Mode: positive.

{"spectrum_id": 1, "prec_mz": 243.1493, "mz_array": [94.062, 95.074, 105.069, 107.053, 120.055, 131.043, 135.092, 136.098, 137.105, 144.063, 147.090, 149.107, 156.078, 157.064, 157.087, 158.070, 159.089, 160.086, 161.098, 172.082, 173.105, 174.100, 183.068, 184.085, 185.083, 199.098, 200.104, 201.112, 241.103, 243.149], "intensity_array": [4, 8, 16, 4, 9, 4, 6, 77, 7, 6, 5, 5, 5, 10, 4, 5, 8, 5, 4, 7, 7, 5, 7, 18, 5, 100, 12, 10, 4, 41], "label": ["", "", "C8H9+ (loss of C7H10N2O)", "", "", "", "", "", "C8H13N2+ (loss of C7H6O)", "", "", "", "", "C11H9O+ (loss of C4H10N2)", "", "", "C10H11N2+ (loss of C5H8O)", "", "", "", "C11H13N2+ (loss of C4H6O)", "", "", "", "", "", "C13H14NO+ (loss of C2H5N)", "", "", "C15H19N2O+ (precursor)"]}
Annotation: Ion formula probably C15H19N2O+. (p = 0.58). RT = 2.1 min

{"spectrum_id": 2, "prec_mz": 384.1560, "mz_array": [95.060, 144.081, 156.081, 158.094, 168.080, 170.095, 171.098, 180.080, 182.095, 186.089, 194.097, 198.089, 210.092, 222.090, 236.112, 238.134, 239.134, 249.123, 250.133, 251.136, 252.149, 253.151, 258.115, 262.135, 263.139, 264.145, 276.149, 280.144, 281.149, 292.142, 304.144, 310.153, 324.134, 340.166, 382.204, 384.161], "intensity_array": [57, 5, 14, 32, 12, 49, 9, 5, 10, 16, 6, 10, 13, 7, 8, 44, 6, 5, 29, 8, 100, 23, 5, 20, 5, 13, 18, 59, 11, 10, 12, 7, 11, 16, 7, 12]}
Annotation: Reads as calcium adduct ion (CaC16H28N2O6+). (p = 0.57). RT = 2.2 min

{"spectrum_id": 3, "prec_mz": 315.1696, "mz_array": [91.054, 93.070, 103.054, 105.070, 121.064, 122.068, 123.092, 133.075, 136.076, 144.081, 145.075, 149.108, 159.091, 161.105, 163.123, 169.077, 177.101, 185.106, 187.121, 189.101, 193.097, 195.113, 199.106, 213.120, 222.137, 223.144, 225.101, 225.124, 227.126, 231.149, 235.143, 265.155, 267.171, 295.165, 313.175, 315.168], "intensity_array": [8, 8, 12, 5, 100, 7, 6, 5, 5, 4, 6, 19, 4, 5, 6, 4, 12, 4, 5, 5, 4, 21, 8, 5, 5, 4, 12, 7, 4, 4, 12, 4, 9, 7, 82, 17], "label": ["C7H7+", "C7H9+", "C8H7+", "C8H9+", "C8H9O+ (loss of C10H14N2O2)", "", "C7H11N2+ (loss of C11H12O3)", "C8H9N2+ (loss of C10H14O3)", "C8H10NO+ (loss of C10H13NO2)", "C10H10N+ (loss of C8H13NO3)", "C9H9N2+ (loss of C9H14O3)", "", "C10H11N2+ (loss of C8H12O3)", "", "C10H15N2+ (loss of C8H8O3)", "", "C10H13N2O+ (loss of C8H10O2)", "", "C12H15N2+ (loss of C6H8O3)", "C11H13N2O+ (loss of C7H10O2)", "C10H13N2O2+ (loss of C8H10O)", "C10H15N2O2+ (loss of C8H8O)", "C9H15N2O3+ (loss of C9H8)", "", "", "C12H19N2O2+ (loss of C6H4O)", "C14H13N2O+ (loss of C4H10O2)", "C11H17N2O3+ (loss of C7H6)", "", "C14H19N2O+ (loss of C4H4O2)", "C13H19N2O2+ (loss of C5H4O)", "C14H21N2O3+ (loss of C4H2)", "", "", "", "C18H23N2O3+ (precursor)"]}
Annotation: Ion formula probably C18H23N2O3+. Another ion of the same compound would help confirm this. (p = 0.83). RT = 2.3 min

{"spectrum_id": 4, "prec_mz": 231.1130, "mz_array": [79.054, 83.060, 91.054, 103.053, 105.070, 106.065, 107.049, 118.062, 119.061, 130.065, 131.051, 132.068, 143.072, 144.079, 145.075, 146.060, 147.091, 154.065, 155.063, 156.082, 157.078, 158.096, 159.092, 161.108, 168.080, 169.078, 171.077, 172.076, 175.084, 185.104, 186.102, 187.099, 211.123, 214.096, 215.097, 231.111], "intensity_array": [10, 9, 6, 24, 18, 6, 10, 6, 6, 17, 6, 7, 55, 17, 11, 14, 12, 12, 7, 11, 12, 100, 15, 6, 34, 13, 7, 6, 7, 10, 46, 8, 12, 48, 7, 15], "label": ["C6H7+ (loss of C7H8N2O2)", "C4H7N2+ (loss of C9H8O2)", "C7H7+ (loss of C6H8N2O2)", "C8H7+ (loss of C5H8N2O2)", "C8H9+ (loss of C5H6N2O2)", "C7H8N+ (loss of C6H7NO2)", "C7H7O+ (loss of C6H8N2O)", "", "C7H7N2+ (loss of C6H8O2)", "C9H8N+ indolylmethyl (quinolinium)", "", "", "", "C10H10N+ (loss of C3H5NO2)", "", "C9H8NO+ (loss of C4H7NO)", "", "C11H8N+ (loss of C2H7NO2)", "", "", "", "C11H12N+ (loss of C2H3NO2)", "", "C10H13N2+ (loss of C3H2O2)", "C12H10N+ (loss of CH5NO2)", "", "", "C11H10NO+ (loss of C2H5NO)", "", "", "", "", "", "", "", "C13H15N2O2+ (precursor)"]}
Annotation: Likely Tetrahydroharman-3-carboxylic acid, CC1NC(C(=O)O)Cc2c1[nH]c1ccccc21 (C13H14N2O2, [M+H]+). (p = 0.75). RT = 2.4 min.
Possible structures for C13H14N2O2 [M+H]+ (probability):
0.75 Tetrahydroharman-3-carboxylic acid, CC1NC(C(=O)O)Cc2c1[nH]c1ccccc21
0.25 none of these

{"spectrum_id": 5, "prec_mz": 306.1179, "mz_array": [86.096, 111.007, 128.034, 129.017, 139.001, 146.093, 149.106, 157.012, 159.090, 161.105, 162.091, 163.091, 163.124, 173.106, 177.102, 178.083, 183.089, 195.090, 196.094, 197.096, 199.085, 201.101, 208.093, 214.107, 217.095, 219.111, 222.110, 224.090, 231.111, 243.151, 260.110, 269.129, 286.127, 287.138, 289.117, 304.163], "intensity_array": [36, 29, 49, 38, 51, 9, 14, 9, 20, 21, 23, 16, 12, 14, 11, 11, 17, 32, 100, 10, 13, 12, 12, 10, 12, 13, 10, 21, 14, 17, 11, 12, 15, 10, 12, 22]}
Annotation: Neutral losses: CH2O2 to 260.110. By mass alone: 86.096 C5H12N+. Commonly read as 86.096 (leucine or isoleucine immonium), though other structures fit. RT = 2.4 min

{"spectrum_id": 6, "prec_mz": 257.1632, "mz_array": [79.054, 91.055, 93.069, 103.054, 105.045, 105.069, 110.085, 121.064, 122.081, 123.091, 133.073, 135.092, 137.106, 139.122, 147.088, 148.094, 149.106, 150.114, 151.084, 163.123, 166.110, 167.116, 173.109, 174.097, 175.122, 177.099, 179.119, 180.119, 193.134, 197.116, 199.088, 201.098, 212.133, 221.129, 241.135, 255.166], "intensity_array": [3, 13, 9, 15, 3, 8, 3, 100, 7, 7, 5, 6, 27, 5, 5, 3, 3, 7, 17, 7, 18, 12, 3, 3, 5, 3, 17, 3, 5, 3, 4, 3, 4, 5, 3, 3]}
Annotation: By mass alone: 123.091 C7H11N2+, 103.054 C8H7+, 91.055 C7H7+. Tentative formulas, best first: C16H21N2O+ (score 0.48, explains 87%). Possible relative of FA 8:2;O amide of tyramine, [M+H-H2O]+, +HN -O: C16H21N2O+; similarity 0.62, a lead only. RT = 2.5 min

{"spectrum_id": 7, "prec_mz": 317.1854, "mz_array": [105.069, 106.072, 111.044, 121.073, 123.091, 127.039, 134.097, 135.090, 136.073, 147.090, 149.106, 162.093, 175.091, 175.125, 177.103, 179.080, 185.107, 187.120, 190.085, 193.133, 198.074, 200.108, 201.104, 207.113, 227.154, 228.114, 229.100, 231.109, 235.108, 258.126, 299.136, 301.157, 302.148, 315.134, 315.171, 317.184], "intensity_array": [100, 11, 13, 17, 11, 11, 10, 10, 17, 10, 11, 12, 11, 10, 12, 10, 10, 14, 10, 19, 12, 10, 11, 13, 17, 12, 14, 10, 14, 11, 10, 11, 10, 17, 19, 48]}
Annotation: Tentative formulas, best first: C18H25N2O3+ (score 0.55, explains 78%). If right, neutral C18H24N2O3, [M+H]+. Assuming C18H25N2O3+: assigned ions: 235.108 C12H15N2O3+, 227.154 C15H19N2+, 207.113 C11H15N2O2+, 200.108 C13H14NO+, 193.133 C11H17N2O+, 190.085 C11H12NO2+, 187.120 C12H15N2+, 185.107 C12H13N2+, 179.080 C9H11N2O2+, 177.103 C10H13N2O+, 136.073 C8H10NO+, 134.097 C9H12N+, 127.039 C6H7O3+, 123.091 C7H11N2+, 111.044 C6H7O2+, 105.069 C8H9+. RT = 2.5 min

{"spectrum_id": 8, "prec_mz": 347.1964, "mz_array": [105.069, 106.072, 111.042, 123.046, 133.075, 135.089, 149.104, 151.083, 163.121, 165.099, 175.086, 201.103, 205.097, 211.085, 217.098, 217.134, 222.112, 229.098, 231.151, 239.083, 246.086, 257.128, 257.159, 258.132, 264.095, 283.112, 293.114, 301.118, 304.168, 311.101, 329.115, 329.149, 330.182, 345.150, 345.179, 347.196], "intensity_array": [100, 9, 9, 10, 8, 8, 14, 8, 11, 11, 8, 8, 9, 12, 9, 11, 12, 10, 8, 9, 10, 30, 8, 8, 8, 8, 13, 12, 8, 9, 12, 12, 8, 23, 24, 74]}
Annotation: Tentative formulas, best first: C19H27N2O4+ (score 0.17, explains 68%). RT = 2.5 min

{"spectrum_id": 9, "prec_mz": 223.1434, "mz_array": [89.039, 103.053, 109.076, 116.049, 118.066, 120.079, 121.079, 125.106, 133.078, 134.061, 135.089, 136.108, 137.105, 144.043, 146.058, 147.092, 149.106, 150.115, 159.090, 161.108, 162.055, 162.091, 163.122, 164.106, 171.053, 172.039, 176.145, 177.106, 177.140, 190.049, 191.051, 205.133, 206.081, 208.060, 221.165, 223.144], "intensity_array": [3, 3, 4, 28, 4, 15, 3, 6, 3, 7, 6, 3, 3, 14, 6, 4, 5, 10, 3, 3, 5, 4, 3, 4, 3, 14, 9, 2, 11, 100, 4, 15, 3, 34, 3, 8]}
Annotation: Ion formula probably C12H19N2O2+. This scan alone may not settle the call. Some main peaks are unassigned, so the spectrum may be mixed. RT = 2.6 min

{"spectrum_id": 10, "prec_mz": 322.1403, "mz_array": [120.081, 133.075, 144.079, 145.077, 146.060, 147.090, 148.074, 148.096, 149.107, 151.089, 159.091, 161.110, 163.088, 174.054, 174.086, 175.087, 175.123, 180.065, 187.085, 193.097, 213.102, 217.097, 230.128, 231.112, 258.123, 259.107, 264.126, 276.134, 277.137, 303.137, 304.133, 305.153, 308.114, 320.169, 320.198, 322.142], "intensity_array": [9, 10, 18, 10, 15, 55, 12, 11, 16, 8, 8, 7, 8, 8, 7, 12, 13, 57, 10, 10, 8, 20, 29, 15, 32, 9, 7, 100, 15, 15, 18, 7, 15, 15, 22, 17], "label": ["C8H10N+", "C8H9N2+ (loss of C7H11NO5)", "C10H10N+ (loss of C5H10N2O5)", "C9H9N2+ (loss of C6H11NO5)", "C9H8NO+ (loss of C6H12N2O4)", "", "C9H10NO+ (loss of C6H10N2O4)", "", "", "", "C10H11N2+ (loss of C5H9NO5)", "", "", "C10H8NO2+ (loss of C5H12N2O3)", "C6H12N3O3+ (loss of C9H8O2)", "C10H11N2O+ (loss of C5H9NO4)", "C11H15N2+ (loss of C4H5NO5)", "C9H10NO3+ (loss of C6H10N2O2)", "C11H11N2O+ (loss of C4H9NO4)", "C10H13N2O2+ (loss of C5H7NO3)", "C13H13N2O+ (loss of C2H7NO4)", "C12H13N2O2+ (loss of C3H7NO3)", "C13H16N3O+ (loss of C2H4O4)", "C13H15N2O2+ (loss of C2H5NO3)", "C14H16N3O2+ (loss of CH2O2 + H2O)", "C14H15N2O3+ (loss of CH5NO2)", "", "C14H18N3O3+ (loss of CH2O2)", "", "", "", "", "", "", "", ""]}
Annotation: Ion C15H20N3O5+, likely [M+H]+ of C15H19N3O5; structure open. (p = 0.81). RT = 2.7 min

{"spectrum_id": 11, "prec_mz": 301.1185, "mz_array": [103.055, 105.069, 109.076, 121.073, 133.076, 141.070, 149.105, 159.090, 160.100, 163.124, 168.081, 169.085, 170.094, 171.090, 173.072, 177.139, 186.086, 194.095, 196.074, 198.091, 199.086, 210.090, 211.121, 214.087, 215.118, 238.088, 239.118, 256.095, 257.128, 258.126, 282.124, 283.143, 284.172, 285.126, 299.142, 299.180], "intensity_array": [21, 34, 24, 22, 25, 26, 21, 21, 19, 24, 44, 22, 30, 22, 20, 26, 28, 22, 49, 32, 30, 40, 20, 23, 26, 19, 27, 20, 100, 26, 22, 19, 27, 35, 56, 35], "label": ["", "C8H9+ (loss of C8H8N2O4)", "C6H9N2+ (loss of C10H8O4)", "", "C8H9N2+ (loss of C8H8O4)", "C11H9+ (loss of C5H8N2O4)", "", "C10H11N2+ (loss of C6H6O4)", "", "", "C12H10N+ (loss of C4H7NO4)", "C9H13O3+ (loss of C7H4N2O)", "", "C11H11N2+ (loss of C5H6O4)", "C10H9N2O+ (loss of C6H8O3)", "", "", "C14H12N+ (loss of C2H5NO4)", "C13H10NO+ (loss of C3H7NO3)", "C13H12NO+ (loss of C3H5NO3)", "C12H11N2O+ (loss of C4H6O3)", "C14H12NO+ (loss of C2H5NO3)", "C14H15N2+ (loss of C2H2O4)", "C13H12NO2+ (loss of C3H5NO2)", "C13H15N2O+ (loss of C3H2O3)", "", "C15H15N2O+ (loss of CH2O3)", "C15H14NO3+ (loss of CH3NO)", "C15H17N2O2+ (loss of CO2)", "", "", "", "", "", "", ""]}
Annotation: Ion formula probably C16H17N2O4+. (p = 0.58). RT = 2.8 min

{"spectrum_id": 12, "prec_mz": 285.1595, "mz_array": [103.054, 105.070, 106.071, 120.078, 121.071, 122.081, 135.090, 137.106, 139.085, 145.075, 147.090, 149.104, 151.091, 151.121, 155.057, 159.091, 161.104, 163.121, 165.138, 181.133, 193.134, 201.137, 205.169, 207.150, 207.186, 211.144, 229.155, 237.196, 241.135, 249.195, 265.187, 267.206, 269.126, 283.111, 283.198, 285.157], "intensity_array": [12, 100, 12, 9, 9, 8, 13, 22, 9, 10, 13, 11, 8, 40, 20, 8, 8, 11, 11, 9, 15, 7, 10, 8, 28, 14, 9, 12, 12, 9, 8, 17, 12, 7, 19, 27], "label": ["C8H7+ (loss of C9H14N2O2)", "C8H9+ (loss of C9H12N2O2)", "", "", "", "", "", "C8H13N2+ (loss of C9H8O2)", "C7H11N2O+ (loss of C10H10O)", "C9H9N2+ (loss of C8H12O2)", "", "", "", "C9H15N2+ (loss of C8H6O2)", "", "C10H11N2+ (loss of C7H10O2)", "", "C10H15N2+ (loss of C7H6O2)", "C10H17N2+ (loss of C7H4O2)", "C10H17N2O+ (loss of C7H4O)", "C11H17N2O+ (loss of C6H4O)", "C13H17N2+ (loss of C4H4O2)", "", "", "", "", "", "", "", "", "", "", "C16H17N2O2+ (loss of CH4)", "", "", "C17H21N2O2+ (precursor)"]}
Annotation: Ion C17H21N2O2+, likely [M+H]+ of C17H20N2O2; structure open. This scan alone may not settle the call. (p = 0.72). RT = 2.8 min

{"spectrum_id": 13, "prec_mz": 253.1543, "mz_array": [105.069, 117.070, 134.098, 135.053, 135.090, 136.076, 137.107, 143.070, 144.079, 145.082, 146.082, 147.090, 149.068, 149.107, 155.061, 161.105, 162.111, 163.089, 163.122, 165.138, 170.093, 175.120, 185.106, 189.102, 189.138, 190.140, 192.065, 205.167, 207.113, 208.133, 209.094, 217.131, 234.106, 235.142, 251.100, 251.174], "intensity_array": [18, 8, 9, 7, 14, 8, 16, 9, 100, 22, 7, 13, 7, 14, 7, 25, 10, 10, 20, 7, 7, 11, 6, 9, 41, 7, 14, 7, 9, 7, 6, 10, 7, 15, 6, 38], "label": ["C8H9+ (loss of C5H12N2O3)", "C9H9+ (loss of C4H12N2O3)", "", "C7H7N2O+ (loss of C6H14O2)", "", "C8H10NO+ (loss of C5H11NO2)", "C8H13N2+ (loss of C5H8O3)", "C7H11O3+ (loss of C6H10N2)", "C10H10N+ (loss of C3H11NO3)", "", "", "", "", "", "C10H7N2+ (loss of C3H14O3)", "", "", "", "C10H15N2+ (loss of C3H6O3)", "C10H17N2+ (loss of C3H4O3)", "", "", "C12H13N2+ (loss of CH8O3)", "C11H13N2O+ (loss of C2H8O2)", "C12H17N2+ (loss of CH2O2 + H2O)", "", "", "", "C11H15N2O2+ (loss of C2H6O)", "C12H18NO2+ (loss of CH3NO)", "", "C13H17N2O+ (loss of 2 H2O)", "", "C13H19N2O2+ (loss of H2O)", "", ""]}
Annotation: Ion formula probably C13H21N2O3+. (p = 0.60). RT = 2.9 min

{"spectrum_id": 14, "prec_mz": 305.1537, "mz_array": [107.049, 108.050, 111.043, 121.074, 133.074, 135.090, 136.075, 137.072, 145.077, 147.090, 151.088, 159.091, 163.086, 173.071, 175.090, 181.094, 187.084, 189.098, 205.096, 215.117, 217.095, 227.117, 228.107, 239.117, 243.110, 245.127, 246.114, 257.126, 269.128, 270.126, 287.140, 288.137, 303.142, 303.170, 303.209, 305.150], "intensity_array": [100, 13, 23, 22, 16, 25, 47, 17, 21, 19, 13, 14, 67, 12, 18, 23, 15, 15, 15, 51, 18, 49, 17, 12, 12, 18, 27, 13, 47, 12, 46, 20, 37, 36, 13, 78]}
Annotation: Neutral losses: H2O to 287.140. RT = 2.9 min

{"spectrum_id": 15, "prec_mz": 233.1643, "mz_array": [121.074, 133.065, 134.069, 135.091, 136.099, 137.107, 145.076, 146.071, 147.090, 148.087, 149.107, 150.116, 159.092, 160.085, 161.070, 161.107, 163.087, 163.124, 171.090, 175.085, 175.124, 177.067, 179.079, 185.103, 187.123, 188.117, 189.103, 189.138, 205.134, 213.138, 215.117, 215.154, 216.154, 217.163, 231.149, 233.164], "intensity_array": [3, 10, 5, 9, 7, 7, 4, 7, 11, 2, 3, 2, 2, 3, 5, 5, 12, 8, 2, 3, 4, 2, 2, 3, 11, 12, 2, 3, 3, 3, 4, 28, 4, 2, 3, 100], "label": ["C7H9N2+ (loss of C7H12O)", "C9H9O+ (loss of C5H12N2)", "", "", "", "C8H13N2+ (loss of C6H8O)", "C9H9N2+ (loss of C5H12O)", "", "", "", "", "", "C10H11N2+ (loss of C4H10O)", "", "C9H9N2O+ (loss of C5H12)", "C10H13N2+ (loss of C4H8O)", "C9H11N2O+ (loss of C5H10)", "C10H15N2+ (loss of C4H6O)", "C11H11N2+ (loss of C3H10O)", "C10H11N2O+ (loss of C4H10)", "", "", "", "", "C12H15N2+ (loss of C2H6O)", "", "C11H13N2O+ (loss of C3H8)", "C12H17N2+ (loss of C2H4O)", "C12H17N2O+ (loss of C2H4)", "", "", "C14H19N2+ (loss of H2O)", "", "", "", "C14H21N2O+ (precursor)"]}
Annotation: Ion C14H21N2O+, likely [M+H]+ of C14H20N2O; structure open. This scan alone may not settle the call. (p = 0.76). RT = 2.9 min

{"spectrum_id": 16, "prec_mz": 375.1921, "mz_array": [130.049, 156.081, 168.079, 180.082, 184.073, 186.090, 194.094, 206.098, 210.090, 222.091, 224.105, 234.092, 239.114, 248.108, 252.103, 252.137, 256.096, 268.097, 269.100, 269.126, 270.113, 280.095, 281.097, 285.125, 285.158, 287.104, 294.114, 298.108, 299.111, 299.176, 315.136, 316.169, 359.195, 373.176, 373.211, 375.191], "intensity_array": [47, 38, 31, 13, 14, 38, 15, 18, 21, 22, 45, 27, 14, 13, 45, 15, 16, 75, 21, 14, 19, 71, 16, 18, 13, 15, 18, 100, 16, 14, 26, 13, 14, 29, 25, 36], "label": ["C5H8NO3+", "C11H10N+", "C12H10N+", "", "C12H10NO+ (loss of C8H17NO4)", "C12H12NO+ (loss of C8H15NO4)", "C14H12N+ (loss of C6H15NO5)", "", "C14H12NO+ (loss of C6H15NO4)", "", "C15H14NO+ (loss of C5H13NO4)", "", "", "C17H14NO+ (loss of C3H13NO4)", "", "C17H18NO+ (loss of C3H9NO4)", "C15H14NO3+ (loss of C5H13NO2)", "", "", "C16H17N2O2+ (loss of C4H10O3)", "C16H16NO3+ (loss of C4H11NO2)", "C17H14NO3+ (loss of C3H13NO2)", "", "C16H17N2O3+ (loss of C4H10O2)", "C17H21N2O2+ (loss of C3H6O3)", "C15H15N2O4+ (loss of C5H12O)", "C18H16NO3+ (loss of C2H11NO2)", "C17H16NO4+ (loss of C3H11NO)", "", "C18H23N2O2+ (loss of C2H4O3)", "", "", "", "", "", "C20H27N2O5+ (precursor)"]}
Annotation: Ion C20H27N2O5+, likely [M+H]+ of C20H26N2O5; structure open. (p = 0.79). RT = 3.0 min

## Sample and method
Sample origin: Solanum tuberosum
Acquired on: maXis
Preparation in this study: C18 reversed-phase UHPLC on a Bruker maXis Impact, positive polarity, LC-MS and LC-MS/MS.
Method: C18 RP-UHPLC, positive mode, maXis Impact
Study: Food potato 2018
Keywords: Food, potato
